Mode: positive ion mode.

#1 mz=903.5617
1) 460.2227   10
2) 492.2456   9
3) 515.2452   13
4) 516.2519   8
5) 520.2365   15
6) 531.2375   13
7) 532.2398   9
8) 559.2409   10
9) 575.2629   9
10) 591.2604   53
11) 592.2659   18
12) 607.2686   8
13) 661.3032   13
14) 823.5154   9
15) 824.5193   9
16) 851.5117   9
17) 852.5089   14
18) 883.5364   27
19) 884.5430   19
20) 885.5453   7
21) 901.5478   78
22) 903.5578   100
Ion formula probably C55H75N4O7+. A better scan would help confirm this. Estimated probability 0.76. Retention 704 s.
Peaks:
460.2227 C27H30N3O4+
492.2456 C35H30N3+
559.2409 C32H35N2O7+
591.2604 C35H35N4O5+
607.2686 C38H39O7+
661.3032 C39H41N4O6+
823.5154 C53H67N4O4+
851.5117 C54H67N4O5+
852.5089 C55H68N2O6+•
884.5430 C55H72N4O6+•
903.5578 C55H75N4O7+ precursor

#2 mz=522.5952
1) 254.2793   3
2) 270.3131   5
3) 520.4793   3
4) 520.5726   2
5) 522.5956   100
The ion is C36H76N+. A better scan would help confirm this. Retention 718 s.

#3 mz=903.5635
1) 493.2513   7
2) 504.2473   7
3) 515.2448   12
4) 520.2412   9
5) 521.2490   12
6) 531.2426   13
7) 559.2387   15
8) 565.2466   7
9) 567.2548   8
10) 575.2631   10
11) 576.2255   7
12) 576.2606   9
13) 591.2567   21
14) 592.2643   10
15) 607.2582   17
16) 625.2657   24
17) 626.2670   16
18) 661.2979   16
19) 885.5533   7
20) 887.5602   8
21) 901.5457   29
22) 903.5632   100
Ion formula probably C55H75N4O7+. A better scan would help confirm this. Estimated probability 0.76. Retention 734 s.
Chance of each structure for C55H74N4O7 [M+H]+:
C=Cc1c(C)c2cc3nc(c4c5nc(cc6[nH]c(cc1[nH]2)c(C)c6CC)C(C)=C5C(=O)OC4(O)C(=O)OC)C(CCC(=O)OCC=C(C)CCCC(C)CCCC(C)CCCC(C)C)C3C (16%)
other (84%)
Peaks:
504.2473 C29H34N3O5+
520.2412 C29H34N3O6+
521.2490 C29H35N3O6+•
531.2426 C33H31N4O3+
559.2387 C36H33NO5+•
565.2466 C33H33N4O5+
575.2631 C35H35N4O4+
576.2255 C35H32N2O6+•
591.2567 C35H35N4O5+
592.2643 C35H36N4O5+•
607.2582 C35H35N4O6+
625.2657 C35H37N4O7+
661.2979 C39H41N4O6+
885.5533 C55H73N4O6+
903.5632 C55H75N4O7+ precursor

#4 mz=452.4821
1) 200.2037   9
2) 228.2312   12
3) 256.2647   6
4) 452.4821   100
Ion formula probably C30H62NO+. A better scan would help confirm this. Estimated probability 0.78. Retention 736 s.
Chance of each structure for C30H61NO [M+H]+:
N-tetradecylhexadecanamide, CCCCCCCCCCCCCCCC(=O)NCCCCCCCCCCCCCC (21%)
N-hexadecyltetradecanamide, CCCCCCCCCCCCCCCCNC(=O)CCCCCCCCCCCCC (16%)
other (63%)
Peaks:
228.2312 C14H30NO+
256.2647 C16H34NO+
452.4821 C30H62NO+ precursor

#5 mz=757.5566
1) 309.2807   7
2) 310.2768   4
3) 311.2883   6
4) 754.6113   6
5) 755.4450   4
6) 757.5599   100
Ion formula probably C44H78NaO8+. This ion alone may not settle the call. Retention 742 s.

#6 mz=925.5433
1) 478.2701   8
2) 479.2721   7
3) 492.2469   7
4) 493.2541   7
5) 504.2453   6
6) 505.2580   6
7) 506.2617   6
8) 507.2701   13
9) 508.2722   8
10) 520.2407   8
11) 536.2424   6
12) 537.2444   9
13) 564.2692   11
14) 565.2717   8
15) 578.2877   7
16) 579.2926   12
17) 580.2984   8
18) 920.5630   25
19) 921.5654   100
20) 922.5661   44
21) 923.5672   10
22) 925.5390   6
Ion formula probably C55H74N4NaO7+. A better scan would help confirm this. Much of the strong signal is not assigned to this ion. Retention 745 s.

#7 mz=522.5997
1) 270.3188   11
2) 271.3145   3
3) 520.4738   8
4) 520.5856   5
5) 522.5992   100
Ion formula probably C36H76N+. Retention 750 s.

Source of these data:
Species: Cyanobacteria
MS platform: maXis
Study: Cyanobacteria Plate 32 33 34
Keywords: cyanobacterial extracts
